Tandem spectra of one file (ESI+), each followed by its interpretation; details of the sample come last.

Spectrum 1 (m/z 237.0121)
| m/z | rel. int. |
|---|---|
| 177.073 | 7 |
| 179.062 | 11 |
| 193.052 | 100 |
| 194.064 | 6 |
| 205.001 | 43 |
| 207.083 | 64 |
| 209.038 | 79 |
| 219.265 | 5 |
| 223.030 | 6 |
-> Reads as inorganic or metal-containing ion. A better scan would help confirm this. It comes off at 720 s.

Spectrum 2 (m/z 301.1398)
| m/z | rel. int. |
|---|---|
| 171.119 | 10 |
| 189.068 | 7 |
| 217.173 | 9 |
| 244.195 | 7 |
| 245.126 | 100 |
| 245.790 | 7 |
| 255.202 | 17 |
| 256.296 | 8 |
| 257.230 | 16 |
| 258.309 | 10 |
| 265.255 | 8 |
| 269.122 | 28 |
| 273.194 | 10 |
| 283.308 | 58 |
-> The ion is C16H22NaO4+. Another ion of the same compound would help confirm this. Some main peaks are unassigned, so the spectrum may be mixed. It comes off at 716 s.

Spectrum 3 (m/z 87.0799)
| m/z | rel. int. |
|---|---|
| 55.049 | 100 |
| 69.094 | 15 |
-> Tentative composition C5H11O+. A better scan would help confirm this. Some main peaks are unassigned, so the spectrum may be mixed. It comes off at 715 s.

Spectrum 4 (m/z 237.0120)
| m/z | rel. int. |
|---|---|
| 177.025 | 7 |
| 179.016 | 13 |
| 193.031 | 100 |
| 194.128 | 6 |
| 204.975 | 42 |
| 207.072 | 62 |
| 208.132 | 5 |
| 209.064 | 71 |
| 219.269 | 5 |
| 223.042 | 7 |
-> Reads as inorganic or metal-containing ion. A better scan would help confirm this. It comes off at 719 s.

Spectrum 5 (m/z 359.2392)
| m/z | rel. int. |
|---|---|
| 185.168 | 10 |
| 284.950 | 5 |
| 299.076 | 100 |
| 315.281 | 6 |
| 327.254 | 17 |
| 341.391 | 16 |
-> Reads as siloxane background ion. A better scan would help confirm this. It comes off at 710 s.

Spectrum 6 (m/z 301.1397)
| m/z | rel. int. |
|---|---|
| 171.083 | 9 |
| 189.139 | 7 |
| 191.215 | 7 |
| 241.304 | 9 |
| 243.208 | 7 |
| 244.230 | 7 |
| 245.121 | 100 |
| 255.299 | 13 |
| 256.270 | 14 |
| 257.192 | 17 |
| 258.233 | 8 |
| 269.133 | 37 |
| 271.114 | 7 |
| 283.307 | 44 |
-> The ion is C16H22NaO4+. Another ion of the same compound would help confirm this. Some main peaks are unassigned, so the spectrum may be mixed. It comes off at 721 s.

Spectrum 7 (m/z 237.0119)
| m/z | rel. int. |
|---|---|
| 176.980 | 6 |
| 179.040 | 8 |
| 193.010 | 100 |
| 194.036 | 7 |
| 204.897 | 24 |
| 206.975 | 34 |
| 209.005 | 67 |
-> Reads as inorganic or metal-containing ion. A better scan would help confirm this. It comes off at 734 s.

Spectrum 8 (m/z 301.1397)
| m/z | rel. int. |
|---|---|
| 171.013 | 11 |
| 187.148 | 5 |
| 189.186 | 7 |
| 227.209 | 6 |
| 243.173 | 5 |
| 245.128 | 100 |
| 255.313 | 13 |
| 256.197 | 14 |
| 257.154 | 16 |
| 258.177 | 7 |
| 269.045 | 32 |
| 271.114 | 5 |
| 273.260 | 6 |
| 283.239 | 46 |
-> The ion is C16H22NaO4+. Another ion of the same compound would help confirm this. Some main peaks are unassigned, so the spectrum may be mixed. It comes off at 717 s.

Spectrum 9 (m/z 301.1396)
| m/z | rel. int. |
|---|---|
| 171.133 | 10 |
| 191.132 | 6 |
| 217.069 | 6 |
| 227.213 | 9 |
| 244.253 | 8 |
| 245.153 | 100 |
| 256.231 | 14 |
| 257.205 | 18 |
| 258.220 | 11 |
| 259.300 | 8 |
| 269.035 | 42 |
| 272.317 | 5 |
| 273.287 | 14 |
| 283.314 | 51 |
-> Tentative composition C16H22NaO4+. Another ion of the same compound would help confirm this. Some main peaks are unassigned, so the spectrum may be mixed. It comes off at 722 s.

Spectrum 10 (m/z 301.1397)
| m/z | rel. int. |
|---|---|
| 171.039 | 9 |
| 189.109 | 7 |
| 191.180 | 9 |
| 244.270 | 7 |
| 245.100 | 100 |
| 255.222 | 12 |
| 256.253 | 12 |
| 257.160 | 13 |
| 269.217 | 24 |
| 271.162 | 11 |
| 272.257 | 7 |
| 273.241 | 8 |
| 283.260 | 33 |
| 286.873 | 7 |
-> The ion is C16H22NaO4+. Another ion of the same compound would help confirm this. Some main peaks are unassigned, so the spectrum may be mixed. It comes off at 720 s.

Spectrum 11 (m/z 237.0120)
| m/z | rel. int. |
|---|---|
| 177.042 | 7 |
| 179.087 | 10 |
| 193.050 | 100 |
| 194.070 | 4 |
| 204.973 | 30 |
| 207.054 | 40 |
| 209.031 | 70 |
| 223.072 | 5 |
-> Reads as inorganic or metal-containing ion. A better scan would help confirm this. It comes off at 732 s.

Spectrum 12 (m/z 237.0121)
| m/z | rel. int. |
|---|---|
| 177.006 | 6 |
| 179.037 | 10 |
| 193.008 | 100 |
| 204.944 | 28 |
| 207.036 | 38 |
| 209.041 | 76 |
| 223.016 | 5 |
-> Reads as inorganic or metal-containing ion. A better scan would help confirm this. It comes off at 735 s.

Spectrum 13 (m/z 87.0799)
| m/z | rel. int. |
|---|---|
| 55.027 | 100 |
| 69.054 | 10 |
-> Tentative composition C5H11O+. A better scan would help confirm this. Some main peaks are unassigned, so the spectrum may be mixed. It comes off at 727 s.

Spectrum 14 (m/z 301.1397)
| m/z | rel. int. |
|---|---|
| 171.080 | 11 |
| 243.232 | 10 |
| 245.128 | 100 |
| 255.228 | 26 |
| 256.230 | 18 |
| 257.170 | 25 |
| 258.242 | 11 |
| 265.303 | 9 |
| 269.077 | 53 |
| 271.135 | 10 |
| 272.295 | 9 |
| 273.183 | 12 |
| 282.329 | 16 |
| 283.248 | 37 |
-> Tentative composition C16H22NaO4+. Another ion of the same compound would help confirm this. Some main peaks are unassigned, so the spectrum may be mixed. It comes off at 723 s.

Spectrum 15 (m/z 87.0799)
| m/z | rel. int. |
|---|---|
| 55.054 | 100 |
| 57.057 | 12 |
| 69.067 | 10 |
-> Ion C5H11O+, likely [M+H]+ of C5H10O; structure open. Likely class: Organooxygen compounds. A better scan would help confirm this. It comes off at 723 s.
Possible structures for C5H10O [M+H]+ (probability): Pentanal, CCCCC=O: 6%; 2-Pentanone, CCCC(C)=O: 5%; Isovaleraldehyde, CC(C)CC=O: 4%; something else: 85%
Peak formulas, by exact mass: 55.054 C4H7+ loss of CH4O

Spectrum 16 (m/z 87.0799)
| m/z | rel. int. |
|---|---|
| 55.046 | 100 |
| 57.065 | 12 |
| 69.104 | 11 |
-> Tentative composition C5H11O+. A better scan would help confirm this. Some main peaks are unassigned, so the spectrum may be mixed. It comes off at 741 s.

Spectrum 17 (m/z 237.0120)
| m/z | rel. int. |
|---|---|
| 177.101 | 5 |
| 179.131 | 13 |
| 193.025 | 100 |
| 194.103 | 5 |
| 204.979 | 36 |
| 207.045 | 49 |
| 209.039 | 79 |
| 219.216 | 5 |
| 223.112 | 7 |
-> Reads as inorganic or metal-containing ion. A better scan would help confirm this. It comes off at 725 s.

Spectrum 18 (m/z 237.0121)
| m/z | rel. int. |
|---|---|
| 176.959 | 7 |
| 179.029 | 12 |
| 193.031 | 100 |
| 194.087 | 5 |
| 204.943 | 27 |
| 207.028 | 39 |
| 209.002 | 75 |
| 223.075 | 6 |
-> Reads as inorganic or metal-containing ion. A better scan would help confirm this. It comes off at 733 s.

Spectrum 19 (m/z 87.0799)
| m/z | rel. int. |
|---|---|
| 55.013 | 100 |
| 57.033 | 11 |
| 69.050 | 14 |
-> Tentative composition C5H11O+. A better scan would help confirm this. Some main peaks are unassigned, so the spectrum may be mixed. It comes off at 720 s.

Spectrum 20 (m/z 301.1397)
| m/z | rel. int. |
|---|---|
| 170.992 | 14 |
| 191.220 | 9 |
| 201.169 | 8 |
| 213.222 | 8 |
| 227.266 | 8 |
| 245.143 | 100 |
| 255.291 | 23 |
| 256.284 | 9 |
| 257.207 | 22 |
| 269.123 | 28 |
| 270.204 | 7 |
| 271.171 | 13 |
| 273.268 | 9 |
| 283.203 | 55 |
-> Tentative composition C16H22NaO4+. Another ion of the same compound would help confirm this. Some main peaks are unassigned, so the spectrum may be mixed. It comes off at 722 s.

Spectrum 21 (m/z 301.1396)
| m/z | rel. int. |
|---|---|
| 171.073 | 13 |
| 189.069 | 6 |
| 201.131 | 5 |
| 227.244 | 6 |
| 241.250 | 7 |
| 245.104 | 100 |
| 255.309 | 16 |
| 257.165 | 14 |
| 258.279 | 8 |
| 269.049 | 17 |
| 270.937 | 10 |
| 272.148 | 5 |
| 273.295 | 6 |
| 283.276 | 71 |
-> Tentative composition C16H22NaO4+. Another ion of the same compound would help confirm this. Some main peaks are unassigned, so the spectrum may be mixed. It comes off at 713 s.

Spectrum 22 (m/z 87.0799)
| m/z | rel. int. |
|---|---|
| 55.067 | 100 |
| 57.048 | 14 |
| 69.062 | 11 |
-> The ion is C5H11O+. A better scan would help confirm this. Some main peaks are unassigned, so the spectrum may be mixed. It comes off at 731 s.

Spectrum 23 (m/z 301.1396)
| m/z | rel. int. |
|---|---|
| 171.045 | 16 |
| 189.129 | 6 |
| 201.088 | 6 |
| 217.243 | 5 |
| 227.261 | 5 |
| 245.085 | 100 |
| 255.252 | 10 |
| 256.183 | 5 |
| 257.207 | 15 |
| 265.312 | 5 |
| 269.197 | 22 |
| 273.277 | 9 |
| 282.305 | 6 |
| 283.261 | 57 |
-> Tentative composition C16H22NaO4+. Another ion of the same compound would help confirm this. Some main peaks are unassigned, so the spectrum may be mixed. It comes off at 714 s.

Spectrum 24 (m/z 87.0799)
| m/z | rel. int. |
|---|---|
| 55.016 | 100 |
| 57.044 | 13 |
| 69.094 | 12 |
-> Tentative composition C5H11O+. A better scan would help confirm this. Some main peaks are unassigned, so the spectrum may be mixed. It comes off at 722 s.

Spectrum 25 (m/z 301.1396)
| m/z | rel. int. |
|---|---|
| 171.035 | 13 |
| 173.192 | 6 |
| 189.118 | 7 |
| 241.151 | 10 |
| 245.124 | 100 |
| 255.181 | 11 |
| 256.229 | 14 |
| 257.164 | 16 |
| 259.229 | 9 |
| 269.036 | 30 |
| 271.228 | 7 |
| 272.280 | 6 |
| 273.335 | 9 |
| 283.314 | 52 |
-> Tentative composition C16H22NaO4+. Another ion of the same compound would help confirm this. Some main peaks are unassigned, so the spectrum may be mixed. It comes off at 718 s.

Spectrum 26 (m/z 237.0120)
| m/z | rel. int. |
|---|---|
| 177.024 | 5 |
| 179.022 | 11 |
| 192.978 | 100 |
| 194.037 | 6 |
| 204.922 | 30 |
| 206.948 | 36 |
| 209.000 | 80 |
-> Reads as inorganic or metal-containing ion. It comes off at 739 s.

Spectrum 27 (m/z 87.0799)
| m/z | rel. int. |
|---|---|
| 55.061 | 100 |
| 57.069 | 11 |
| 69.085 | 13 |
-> Tentative composition C5H11O+. Some main peaks are unassigned, so the spectrum may be mixed. It comes off at 714 s.

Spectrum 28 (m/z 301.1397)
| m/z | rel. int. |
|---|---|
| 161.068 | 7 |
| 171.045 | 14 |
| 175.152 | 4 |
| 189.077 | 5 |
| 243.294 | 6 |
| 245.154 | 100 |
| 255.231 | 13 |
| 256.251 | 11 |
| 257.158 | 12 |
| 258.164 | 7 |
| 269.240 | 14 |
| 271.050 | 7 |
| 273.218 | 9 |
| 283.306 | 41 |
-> Tentative composition C16H22NaO4+. Another ion of the same compound would help confirm this. Some main peaks are unassigned, so the spectrum may be mixed. It comes off at 715 s.

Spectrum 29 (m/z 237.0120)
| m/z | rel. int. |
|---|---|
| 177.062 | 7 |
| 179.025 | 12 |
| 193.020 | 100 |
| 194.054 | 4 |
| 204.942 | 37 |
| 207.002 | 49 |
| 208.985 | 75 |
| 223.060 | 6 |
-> Reads as inorganic or metal-containing ion. A better scan would help confirm this. It comes off at 724 s.

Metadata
Source: Homo sapiens
Acquired on: LTQ Orbitrap Velos (Thermo Scientific)
Material: maternal plasma
Project: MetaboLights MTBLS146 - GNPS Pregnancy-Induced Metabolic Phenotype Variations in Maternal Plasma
Keywords: Homo sapiens
MassIVE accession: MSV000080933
